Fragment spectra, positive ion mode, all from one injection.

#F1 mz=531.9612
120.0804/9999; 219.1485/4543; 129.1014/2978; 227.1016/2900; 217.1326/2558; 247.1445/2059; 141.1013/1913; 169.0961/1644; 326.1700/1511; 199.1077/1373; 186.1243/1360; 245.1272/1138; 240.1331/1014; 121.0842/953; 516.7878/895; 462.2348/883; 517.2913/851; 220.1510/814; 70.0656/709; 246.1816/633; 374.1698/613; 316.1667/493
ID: By mass alone: 120.0804 C8H10N+, 70.0656 C4H8N+. Commonly read as 120.0804 (phenylalanine immonium), though other structures fit. Formula: undetermined. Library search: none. Eluted at 4.4 min.

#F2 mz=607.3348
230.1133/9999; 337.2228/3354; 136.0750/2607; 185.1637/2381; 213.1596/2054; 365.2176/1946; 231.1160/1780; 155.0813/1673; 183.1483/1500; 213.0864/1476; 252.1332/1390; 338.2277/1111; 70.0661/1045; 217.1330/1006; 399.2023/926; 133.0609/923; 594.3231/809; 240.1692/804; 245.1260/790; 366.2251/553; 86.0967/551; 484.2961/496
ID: By mass alone: 86.0967 C5H12N+, 70.0661 C4H8N+. Formula: undetermined. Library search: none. Eluted at 4.6 min.

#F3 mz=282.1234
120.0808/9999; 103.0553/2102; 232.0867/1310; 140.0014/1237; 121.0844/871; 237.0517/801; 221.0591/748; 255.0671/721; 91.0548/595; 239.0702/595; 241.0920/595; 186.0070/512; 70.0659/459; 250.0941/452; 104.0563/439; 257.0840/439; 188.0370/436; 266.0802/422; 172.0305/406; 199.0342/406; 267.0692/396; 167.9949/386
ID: Ion formula probably C16H16N3O2+. Eluted at 4.5 min.
Annotated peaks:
70.0659 C4H8N+
91.0548 C7H7+ (C9H9N3O2 lost)
120.0808 C8H10N+ (C8H6N2O2 lost)
221.0591 C15H9O2+ (CH7N3 lost)
232.0867 C15H10N3+ (CH6O2 lost)

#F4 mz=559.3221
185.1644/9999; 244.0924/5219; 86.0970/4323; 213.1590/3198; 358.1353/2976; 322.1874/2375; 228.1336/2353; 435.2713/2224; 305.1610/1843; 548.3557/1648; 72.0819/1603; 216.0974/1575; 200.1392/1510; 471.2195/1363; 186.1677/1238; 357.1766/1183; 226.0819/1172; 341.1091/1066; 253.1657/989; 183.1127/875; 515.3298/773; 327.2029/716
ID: By mass alone: 86.0970 C5H12N+. Commonly read as 86.0970 (leucine or isoleucine immonium), though other structures fit. Formula: undetermined. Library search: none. Eluted at 4.3 min.

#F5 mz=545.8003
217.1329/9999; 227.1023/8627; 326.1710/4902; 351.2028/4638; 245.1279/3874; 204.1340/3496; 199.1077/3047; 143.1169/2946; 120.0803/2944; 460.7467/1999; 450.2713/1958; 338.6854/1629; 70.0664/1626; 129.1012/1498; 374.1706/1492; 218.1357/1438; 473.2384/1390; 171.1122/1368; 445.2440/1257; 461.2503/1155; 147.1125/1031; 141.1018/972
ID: By mass alone: 147.1125 C6H15N2O2+, 120.0803 C8H10N+. Commonly read as 120.0803 (phenylalanine immonium), though other structures fit. Formula: undetermined. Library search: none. Eluted at 4.2 min.

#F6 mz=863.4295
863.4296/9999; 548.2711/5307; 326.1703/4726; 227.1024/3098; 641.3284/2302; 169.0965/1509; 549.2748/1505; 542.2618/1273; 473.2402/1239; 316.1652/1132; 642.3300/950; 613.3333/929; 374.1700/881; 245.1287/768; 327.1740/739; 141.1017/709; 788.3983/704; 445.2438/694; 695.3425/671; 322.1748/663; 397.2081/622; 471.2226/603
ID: Likely formula C43H58N8O11 ([M+H]+, ion C43H59N8O11+). Eluted at 4.4 min.
Annotated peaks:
141.1017 C7H13N2O+
169.0965 C8H13N2O2+
245.1287 C14H17N2O2+
316.1652 C17H22N3O3+
788.3983 C41H54N7O9+ (C2H5NO2 lost)
863.4296 precursor

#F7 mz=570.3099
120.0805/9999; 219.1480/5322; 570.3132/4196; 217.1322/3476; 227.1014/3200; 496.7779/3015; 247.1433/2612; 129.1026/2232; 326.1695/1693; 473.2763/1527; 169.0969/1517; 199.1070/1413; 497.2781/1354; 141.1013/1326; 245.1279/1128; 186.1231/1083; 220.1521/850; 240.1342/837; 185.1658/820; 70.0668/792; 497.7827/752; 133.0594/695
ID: By mass alone: 129.1026 C6H13N2O+, 120.0805 C8H10N+. Commonly read as 120.0805 (phenylalanine immonium), though other structures fit. Formula: undetermined. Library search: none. Eluted at 4.3 min.

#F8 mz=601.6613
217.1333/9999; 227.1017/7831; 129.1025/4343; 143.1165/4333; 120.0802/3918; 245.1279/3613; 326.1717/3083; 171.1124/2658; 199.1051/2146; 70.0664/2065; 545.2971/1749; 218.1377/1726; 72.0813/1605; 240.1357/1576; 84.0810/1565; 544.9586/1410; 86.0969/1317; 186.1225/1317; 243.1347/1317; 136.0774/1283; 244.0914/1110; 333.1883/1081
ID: By mass alone: 129.1025 C6H13N2O+, 120.0802 C8H10N+, 86.0969 C5H12N+, 84.0810 C5H10N+, 72.0813 C4H10N+. Commonly read as 120.0802 (phenylalanine immonium), 84.0810 (lysine or pipecolate immonium), though other structures fit. Formula: undetermined. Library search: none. Eluted at 4.3 min.

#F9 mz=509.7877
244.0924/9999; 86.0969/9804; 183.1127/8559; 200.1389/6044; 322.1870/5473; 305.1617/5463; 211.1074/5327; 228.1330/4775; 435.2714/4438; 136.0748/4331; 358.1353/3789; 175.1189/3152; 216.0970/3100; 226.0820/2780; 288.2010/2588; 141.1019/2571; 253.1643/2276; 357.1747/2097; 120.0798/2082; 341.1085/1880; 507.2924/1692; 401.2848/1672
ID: By mass alone: 86.0969 C5H12N+. Commonly read as 86.0969 (leucine or isoleucine immonium), though other structures fit. Formula: undetermined. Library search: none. Eluted at 4.2 min.

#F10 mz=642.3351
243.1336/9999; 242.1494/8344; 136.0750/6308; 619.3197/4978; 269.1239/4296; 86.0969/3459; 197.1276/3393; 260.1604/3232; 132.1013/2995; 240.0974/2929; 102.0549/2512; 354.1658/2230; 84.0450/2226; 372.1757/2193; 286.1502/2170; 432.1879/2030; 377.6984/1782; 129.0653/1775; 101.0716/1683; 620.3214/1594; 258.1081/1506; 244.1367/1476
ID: By mass alone: 129.0653 C5H9N2O2+, 102.0549 C4H8NO2+, 101.0716 C4H9N2O+, 86.0969 C5H12N+, 84.0450 C4H6NO+. Commonly read as 86.0969 (leucine or isoleucine immonium), 84.0450 (glutamate or glutamine fragment), though other structures fit. Formula: undetermined. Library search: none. Eluted at 4.3 min.

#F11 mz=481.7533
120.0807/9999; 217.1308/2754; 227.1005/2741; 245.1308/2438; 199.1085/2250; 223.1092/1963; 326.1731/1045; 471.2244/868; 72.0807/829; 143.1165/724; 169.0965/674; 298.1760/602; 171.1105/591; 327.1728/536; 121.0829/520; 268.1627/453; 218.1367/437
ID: By mass alone: 120.0807 C8H10N+, 72.0807 C4H10N+. Commonly read as 120.0807 (phenylalanine immonium), though other structures fit. Formula: undetermined. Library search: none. Eluted at 4.6 min.

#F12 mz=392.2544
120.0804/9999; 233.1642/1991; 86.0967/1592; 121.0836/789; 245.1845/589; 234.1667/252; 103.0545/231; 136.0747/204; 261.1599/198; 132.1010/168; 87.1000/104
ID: Tentatively Phe-Leu-Ile, CCC(C)C(NC(=O)C(CC(C)C)NC(=O)C(N)Cc1ccccc1)C(=O)O or a related isomer (C21H33N3O4, [M+H]+). Class: Polypeptides. Eluted at 4.3 min.
Annotated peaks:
86.0967 C5H12N+
120.0804 C8H10N+
233.1642 C14H21N2O+ (C7H13NO3 lost)
245.1845 C12H25N2O3+ (C9H9NO lost)

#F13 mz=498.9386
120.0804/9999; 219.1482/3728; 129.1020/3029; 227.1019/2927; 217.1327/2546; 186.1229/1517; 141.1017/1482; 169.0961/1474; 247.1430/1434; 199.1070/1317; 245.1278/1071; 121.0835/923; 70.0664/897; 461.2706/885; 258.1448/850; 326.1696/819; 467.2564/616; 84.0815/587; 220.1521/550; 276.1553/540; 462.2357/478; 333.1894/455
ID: By mass alone: 120.0804 C8H10N+, 84.0815 C5H10N+. Commonly read as 120.0804 (phenylalanine immonium), though other structures fit. Formula: undetermined. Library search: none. Eluted at 4.3 min.

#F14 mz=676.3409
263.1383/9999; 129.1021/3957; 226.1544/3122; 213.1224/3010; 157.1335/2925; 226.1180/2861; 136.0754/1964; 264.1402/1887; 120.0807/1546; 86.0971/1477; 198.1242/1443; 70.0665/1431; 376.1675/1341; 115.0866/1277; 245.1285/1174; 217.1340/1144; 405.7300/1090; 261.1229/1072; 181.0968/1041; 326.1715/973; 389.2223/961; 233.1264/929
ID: By mass alone: 120.0807 C8H10N+, 115.0866 C5H11N2O+, 86.0971 C5H12N+. Commonly read as 120.0807 (phenylalanine immonium), though other structures fit. Formula: undetermined. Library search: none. Eluted at 4.5 min.

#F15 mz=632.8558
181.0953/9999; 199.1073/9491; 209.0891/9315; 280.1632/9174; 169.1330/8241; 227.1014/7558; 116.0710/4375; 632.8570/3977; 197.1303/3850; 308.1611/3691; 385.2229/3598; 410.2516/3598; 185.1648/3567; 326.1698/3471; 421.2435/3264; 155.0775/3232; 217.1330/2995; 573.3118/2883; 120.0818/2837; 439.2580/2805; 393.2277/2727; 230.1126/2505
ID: By mass alone: 116.0710 C5H10NO2+. Formula: undetermined. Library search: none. Eluted at 4.3 min.

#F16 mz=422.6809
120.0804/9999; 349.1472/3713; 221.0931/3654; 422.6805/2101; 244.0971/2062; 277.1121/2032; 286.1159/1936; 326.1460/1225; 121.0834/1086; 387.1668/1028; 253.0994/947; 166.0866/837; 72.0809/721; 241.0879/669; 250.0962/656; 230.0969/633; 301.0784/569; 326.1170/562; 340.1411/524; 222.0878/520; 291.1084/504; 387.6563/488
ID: By mass alone: 120.0804 C8H10N+, 72.0809 C4H10N+. Commonly read as 120.0804 (phenylalanine immonium), though other structures fit. Formula: undetermined. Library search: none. Eluted at 4.5 min.

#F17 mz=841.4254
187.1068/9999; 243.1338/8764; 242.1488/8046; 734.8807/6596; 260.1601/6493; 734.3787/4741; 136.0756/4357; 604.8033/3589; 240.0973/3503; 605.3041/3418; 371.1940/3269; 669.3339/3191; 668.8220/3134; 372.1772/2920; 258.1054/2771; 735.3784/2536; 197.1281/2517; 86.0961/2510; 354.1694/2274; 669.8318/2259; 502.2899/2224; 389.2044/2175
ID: By mass alone: 86.0961 C5H12N+. Commonly read as 86.0961 (leucine or isoleucine immonium), though other structures fit. Formula: undetermined. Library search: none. Eluted at 4.6 min.

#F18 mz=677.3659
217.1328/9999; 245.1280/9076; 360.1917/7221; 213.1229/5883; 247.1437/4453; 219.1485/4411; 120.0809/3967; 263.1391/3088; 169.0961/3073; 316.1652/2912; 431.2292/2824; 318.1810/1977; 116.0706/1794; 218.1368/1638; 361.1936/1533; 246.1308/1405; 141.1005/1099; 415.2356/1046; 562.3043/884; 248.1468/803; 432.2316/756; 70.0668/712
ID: [M+H]+ of C36H48N6O7; probably CC(NC(=O)C(NC(=O)C(N)Cc1ccccc1)C(C)C)C(=O)N1CCCC1C(=O)NC(Cc1ccccc1)C(=O)N1CCCC1C(=O)O or a near isomer. Class: Polypeptides. Eluted at 4.4 min.
Chance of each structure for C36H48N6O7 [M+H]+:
CC(NC(=O)C(NC(=O)C(N)Cc1ccccc1)C(C)C)C(=O)N1CCCC1C(=O)NC(Cc1ccccc1)C(=O)N1CCCC1C(=O)O, p=0.76
not listed, p=0.24
Annotated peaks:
116.0706 C5H10NO2+
120.0809 C8H10N+
169.0961 C8H13N2O2+
213.1229 C10H17N2O3+
217.1328 C13H17N2O+
219.1485 C13H19N2O+
245.1280 C14H17N2O2+
247.1437 C14H19N2O2+
263.1391 C14H19N2O3+
316.1652 C17H22N3O3+
318.1810 C17H24N3O3+
360.1917 C19H26N3O4+
431.2292 C22H31N4O5+

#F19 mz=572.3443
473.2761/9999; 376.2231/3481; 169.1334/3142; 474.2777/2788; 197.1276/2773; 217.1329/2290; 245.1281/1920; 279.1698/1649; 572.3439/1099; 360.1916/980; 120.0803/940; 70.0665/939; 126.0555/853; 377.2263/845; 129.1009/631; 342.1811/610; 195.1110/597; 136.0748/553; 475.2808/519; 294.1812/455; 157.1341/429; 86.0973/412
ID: Tentatively CC(C)CC(NC(=O)C(Cc1ccccc1)NC(=O)C1CCCN1C(=O)C1CCCN1C(=O)C(N)C(C)C)C(=O)O or a related isomer (C30H45N5O6, [M+H]+). Class: Polypeptides. Eluted at 4.4 min.
Chance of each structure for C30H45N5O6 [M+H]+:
CC(C)CC(NC(=O)C(Cc1ccccc1)NC(=O)C1CCCN1C(=O)C1CCCN1C(=O)C(N)C(C)C)C(=O)O, p=0.54
CCC(C)C(NC(=O)C(Cc1ccccc1)NC(=O)C1CCCN1C(=O)C1CCCN1C(=O)C(N)C(C)C)C(=O)O (in silico), p=0.05
not listed, p=0.41
Annotated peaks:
86.0973 C5H12N+
120.0803 C8H10N+
126.0555 C6H8NO2+
136.0748 C8H10NO+
157.1341 C8H17N2O+
169.1334 C9H17N2O+
197.1276 C10H17N2O2+
217.1329 C13H17N2O+
245.1281 C14H17N2O2+
279.1698 C15H23N2O3+
294.1812 C15H24N3O3+
342.1811 C19H24N3O3+
360.1916 C19H26N3O4+
376.2231 C20H30N3O4+ (C10H16N2O2 lost)
473.2761 C25H37N4O5+ (C5H9NO lost)
572.3439 precursor

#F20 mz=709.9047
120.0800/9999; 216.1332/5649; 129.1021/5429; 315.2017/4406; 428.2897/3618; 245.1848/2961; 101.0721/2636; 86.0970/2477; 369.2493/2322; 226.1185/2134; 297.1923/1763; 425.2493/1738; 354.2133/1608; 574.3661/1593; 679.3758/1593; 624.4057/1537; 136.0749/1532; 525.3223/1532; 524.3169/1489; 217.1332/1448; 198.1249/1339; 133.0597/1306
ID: By mass alone: 120.0800 C8H10N+, 86.0970 C5H12N+. Commonly read as 120.0800 (phenylalanine immonium), 86.0970 (leucine or isoleucine immonium), though other structures fit. Formula: undetermined. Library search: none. Eluted at 4.6 min.

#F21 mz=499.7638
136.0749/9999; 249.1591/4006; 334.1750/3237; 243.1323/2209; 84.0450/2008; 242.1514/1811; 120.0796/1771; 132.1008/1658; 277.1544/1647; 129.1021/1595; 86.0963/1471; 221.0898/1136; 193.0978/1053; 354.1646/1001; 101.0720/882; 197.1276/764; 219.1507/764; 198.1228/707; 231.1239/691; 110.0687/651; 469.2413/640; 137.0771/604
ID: By mass alone: 86.0963 C5H12N+, 84.0450 C4H6NO+. Commonly read as 84.0450 (glutamate or glutamine fragment), though other structures fit. Formula: undetermined. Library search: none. Eluted at 4.5 min.

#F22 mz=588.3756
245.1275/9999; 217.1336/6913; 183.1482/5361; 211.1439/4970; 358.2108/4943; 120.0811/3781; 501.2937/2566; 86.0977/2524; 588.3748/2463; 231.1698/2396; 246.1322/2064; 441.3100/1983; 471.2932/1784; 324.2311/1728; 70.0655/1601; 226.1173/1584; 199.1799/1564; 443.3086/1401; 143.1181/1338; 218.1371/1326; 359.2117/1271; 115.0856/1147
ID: Tentatively CCC(C)C(NC(=O)C1CCCN1C(=O)C(N)Cc1ccccc1)C(=O)NC(CC(C)C)C(=O)NC(C(=O)O)C(C)C or a related isomer (C31H49N5O6, [M+H]+). Eluted at 4.6 min.
Chance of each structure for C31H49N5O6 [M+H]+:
CCC(C)C(NC(=O)C(NC(=O)C1CCCN1C(=O)C(N)Cc1ccccc1)C(C)CC)C(=O)NC(C(=O)O)C(C)C, p=0.30
CCC(C)C(NC(=O)C1CCCN1C(=O)C(N)Cc1ccccc1)C(=O)NC(CC(C)C)C(=O)NC(C(=O)O)C(C)C, p=0.08
not listed, p=0.62
Annotated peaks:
70.0655 C4H8N+
115.0856 C5H11N2O+
120.0811 C8H10N+
143.1181 C7H15N2O+
183.1482 C10H19N2O+
199.1799 C11H23N2O+
211.1439 C11H19N2O2+
217.1336 C13H17N2O+
226.1173 C10H16N3O3+
231.1698 C11H23N2O3+
245.1275 C14H17N2O2+
324.2311 C22H30NO+
358.2108 C20H28N3O3+
441.3100 C27H41N2O3+ (C4H9N3O3 lost)
443.3086 C23H43N2O6+ (C8H7N3 lost)
471.2932 C26H39N4O4+ (C5H11NO2 lost)
501.2937 C28H41N2O6+ (C3H9N3 lost)
588.3748 precursor

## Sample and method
Source given for the study: food metagenome
Instrument: maXis
Study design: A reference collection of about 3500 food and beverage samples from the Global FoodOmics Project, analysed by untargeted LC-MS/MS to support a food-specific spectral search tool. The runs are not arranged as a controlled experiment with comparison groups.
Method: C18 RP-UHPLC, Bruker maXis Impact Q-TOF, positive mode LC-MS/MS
Extract: ethanol
Material: food and beverage
Study: Global Foodomics dataset 3500
